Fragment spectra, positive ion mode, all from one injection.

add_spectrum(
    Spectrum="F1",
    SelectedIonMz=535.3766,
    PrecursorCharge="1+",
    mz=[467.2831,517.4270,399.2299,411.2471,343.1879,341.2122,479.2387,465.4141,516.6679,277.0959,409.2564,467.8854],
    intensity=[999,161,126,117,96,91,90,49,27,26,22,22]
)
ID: Tentative composition C35H51O4+. This scan alone may not settle the call. Some main peaks are unassigned, so the spectrum may be mixed. RT = 17.0 min

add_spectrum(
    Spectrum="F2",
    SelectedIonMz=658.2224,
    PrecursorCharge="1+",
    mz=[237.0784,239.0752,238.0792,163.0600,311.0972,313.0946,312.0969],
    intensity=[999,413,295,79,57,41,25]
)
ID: Candidate ion formulas, none certain: C31H36N3O13+ (100% of fragment height). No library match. RT = 17.2 min

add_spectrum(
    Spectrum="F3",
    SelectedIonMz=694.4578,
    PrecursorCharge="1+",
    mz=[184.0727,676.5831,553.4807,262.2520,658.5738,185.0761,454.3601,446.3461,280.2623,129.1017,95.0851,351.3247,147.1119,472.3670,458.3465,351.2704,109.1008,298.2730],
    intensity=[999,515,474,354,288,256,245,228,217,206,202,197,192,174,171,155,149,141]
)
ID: Low-mass fragments fit 147.1119 C6H15N2O2+, 129.1017 C6H13N2O+, 109.1008 C8H13+, 95.0851 C7H11+. Formula: undetermined. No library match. RT = 17.3 min

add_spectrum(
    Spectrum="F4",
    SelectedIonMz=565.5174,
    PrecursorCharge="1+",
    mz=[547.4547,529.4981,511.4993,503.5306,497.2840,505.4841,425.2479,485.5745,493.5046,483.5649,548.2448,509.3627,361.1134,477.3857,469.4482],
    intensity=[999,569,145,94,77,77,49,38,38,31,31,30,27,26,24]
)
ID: Tentative composition C36H69O4+. Some main peaks are unassigned, so the spectrum may be mixed. RT = 17.0 min

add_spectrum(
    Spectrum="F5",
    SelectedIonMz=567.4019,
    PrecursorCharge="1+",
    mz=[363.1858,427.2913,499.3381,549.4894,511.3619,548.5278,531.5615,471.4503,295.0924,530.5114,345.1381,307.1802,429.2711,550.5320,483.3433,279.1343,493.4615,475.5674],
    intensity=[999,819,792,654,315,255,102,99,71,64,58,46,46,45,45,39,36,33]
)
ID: Tentative composition C36H55O5+. Some main peaks are unassigned, so the spectrum may be mixed. RT = 17.2 min

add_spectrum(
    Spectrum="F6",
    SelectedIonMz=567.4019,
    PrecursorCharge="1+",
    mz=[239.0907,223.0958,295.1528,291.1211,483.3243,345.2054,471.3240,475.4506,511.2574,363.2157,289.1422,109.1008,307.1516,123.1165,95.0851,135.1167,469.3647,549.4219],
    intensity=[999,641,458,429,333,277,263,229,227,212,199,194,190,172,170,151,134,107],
    ann=["C12H15O5+","C12H15O4+","C16H23O5+","C16H19O5+","C34H43O2+ loss of C2H12O3","C21H29O4+","C33H43O2+ loss of C3H12O3","","","C21H31O5+","C17H21O4+","C8H13+","C17H23O5+","C9H15+","C7H11+","C10H15+","C31H49O3+ loss of C5H6O2",""]
)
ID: C36H55O5+; most likely C36H54O5 as [M+H]+. No structure assigned. Class: Prenol lipids. RT = 17.2 min

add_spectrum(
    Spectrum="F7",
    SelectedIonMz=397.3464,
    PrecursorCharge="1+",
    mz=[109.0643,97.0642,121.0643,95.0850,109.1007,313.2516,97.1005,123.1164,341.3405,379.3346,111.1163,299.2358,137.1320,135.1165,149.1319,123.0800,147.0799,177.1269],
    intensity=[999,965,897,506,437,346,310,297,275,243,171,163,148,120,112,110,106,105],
    ann=["C7H9O+","C6H9O+","C8H9O+","C7H11+","C8H13+","C22H33O+ loss of C6H12","C7H13+","C9H15+","","C28H43+ loss of H2O","C8H15+","C21H31O+ loss of C7H14","C10H17+","C10H15+","C11H17+","C8H11O+","C10H11O+","C12H17O+"]
)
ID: The ion is C28H45O+. This scan alone may not settle the call. RT = 17.4 min.
Possible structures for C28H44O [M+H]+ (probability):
- CCC(CCC(C)C1CCC2C1CCC1C2CCC2=CC(=O)C=CC21C)C(C)C 0.07
- CC(C)C(C)CCC(C)C1CCC2C3CCC4=CC(=O)C=CC4(C)C3CCC12C (in silico) 0.07
- other 0.86

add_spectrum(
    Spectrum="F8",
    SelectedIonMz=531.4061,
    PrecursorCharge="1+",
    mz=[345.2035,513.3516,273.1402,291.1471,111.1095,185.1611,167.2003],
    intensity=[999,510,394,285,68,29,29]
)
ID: Tentative composition C30H59O5S+. This scan alone may not settle the call. Some main peaks are unassigned, so the spectrum may be mixed. RT = 17.0 min

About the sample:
Source given for the study: soil microbial community
Mass spectrometer: LTQ Orbitrap Velos Pro
Study design: Arid grassland soil was dried at 45 C for 7 days to simulate summer drought, then wet to 19% water content. The soil lipidome was profiled over the first 180 min after wet-up, compared with the dry soil at 0 min.
Material: arid grassland soil
Time: 10 min after wet-up
Method: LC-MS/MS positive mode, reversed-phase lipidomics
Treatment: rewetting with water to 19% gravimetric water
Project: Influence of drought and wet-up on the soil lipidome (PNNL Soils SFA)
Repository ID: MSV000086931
